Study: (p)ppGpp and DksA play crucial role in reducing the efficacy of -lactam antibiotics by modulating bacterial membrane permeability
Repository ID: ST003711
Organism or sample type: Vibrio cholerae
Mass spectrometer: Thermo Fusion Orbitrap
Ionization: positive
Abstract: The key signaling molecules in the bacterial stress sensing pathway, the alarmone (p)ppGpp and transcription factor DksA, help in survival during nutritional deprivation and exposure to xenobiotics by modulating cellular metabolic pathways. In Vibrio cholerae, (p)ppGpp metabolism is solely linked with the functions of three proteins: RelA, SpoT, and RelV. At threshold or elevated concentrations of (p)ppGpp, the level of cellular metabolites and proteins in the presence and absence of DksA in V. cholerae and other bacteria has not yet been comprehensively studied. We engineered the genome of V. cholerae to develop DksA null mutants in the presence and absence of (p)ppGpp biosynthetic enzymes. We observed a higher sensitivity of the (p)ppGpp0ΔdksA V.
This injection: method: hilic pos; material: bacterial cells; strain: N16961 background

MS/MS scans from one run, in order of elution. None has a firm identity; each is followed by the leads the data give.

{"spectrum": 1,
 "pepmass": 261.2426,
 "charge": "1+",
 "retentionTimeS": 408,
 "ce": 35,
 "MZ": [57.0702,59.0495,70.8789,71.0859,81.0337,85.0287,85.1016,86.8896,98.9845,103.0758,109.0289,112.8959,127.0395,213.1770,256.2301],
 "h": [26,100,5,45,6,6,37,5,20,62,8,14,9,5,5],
 "label": ["C4H9+","C3H7O+","","C5H11+ (C10H22O3 lost)","","","C6H13+ (C9H20O3 lost)","","","C5H11O2+ (C10H22O lost)","","","","",""]}
-> Tentatively 1-[2-(2-methoxyethoxy)ethoxy]decane, CCCCCCCCCCOCCOCCOC or a related isomer (C15H32O3, [M+H]+). Likely class: Organooxygen compounds. Confidence 0.62.
Chance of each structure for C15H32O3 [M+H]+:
  1-[2-(2-methoxyethoxy)ethoxy]decane, CCCCCCCCCCOCCOCCOC (0.62)
  other (0.38)

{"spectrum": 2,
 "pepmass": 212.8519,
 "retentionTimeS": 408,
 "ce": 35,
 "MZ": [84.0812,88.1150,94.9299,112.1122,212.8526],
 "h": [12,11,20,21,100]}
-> Reads as inorganic or metal-containing ion. This scan alone may not settle the call. Confidence 0.78.

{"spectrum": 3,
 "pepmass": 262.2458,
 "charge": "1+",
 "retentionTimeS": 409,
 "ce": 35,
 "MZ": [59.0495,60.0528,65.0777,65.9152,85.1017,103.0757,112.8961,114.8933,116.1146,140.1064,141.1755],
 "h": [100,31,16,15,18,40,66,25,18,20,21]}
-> Ion formula C15H33O3+; adduct and structure open. The selected precursor is its M+1 isotope peak.

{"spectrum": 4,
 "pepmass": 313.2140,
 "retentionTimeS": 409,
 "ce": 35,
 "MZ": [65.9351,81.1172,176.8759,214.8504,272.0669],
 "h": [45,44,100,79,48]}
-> Ion formula C16H34KO3+; adduct and structure open. Another ion of the same compound would help confirm this. Much of the strong signal is not assigned to this ion.

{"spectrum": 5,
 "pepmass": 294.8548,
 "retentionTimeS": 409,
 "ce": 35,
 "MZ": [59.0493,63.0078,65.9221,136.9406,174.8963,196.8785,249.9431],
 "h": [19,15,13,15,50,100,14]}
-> Reads as inorganic or metal-containing ion. This scan alone may not settle the call. Confidence 0.78.

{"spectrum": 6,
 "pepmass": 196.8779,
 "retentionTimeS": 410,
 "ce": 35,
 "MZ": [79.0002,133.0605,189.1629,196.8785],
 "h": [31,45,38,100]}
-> Reads as inorganic or metal-containing ion. This scan alone may not settle the call. Confidence 0.78.

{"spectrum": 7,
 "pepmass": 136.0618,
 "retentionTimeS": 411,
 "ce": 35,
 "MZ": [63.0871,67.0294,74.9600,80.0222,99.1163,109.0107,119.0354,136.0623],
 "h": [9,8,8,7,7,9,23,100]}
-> Ion formula C5H6N5+; adduct and structure open.

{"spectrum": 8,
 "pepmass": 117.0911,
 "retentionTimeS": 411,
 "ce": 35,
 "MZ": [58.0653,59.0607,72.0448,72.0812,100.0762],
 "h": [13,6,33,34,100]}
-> Likely formula C6H12O2 ([M+H]+, ion C6H13O2+). Much of the strong signal is not assigned to this ion. The spectrum may be mixed.
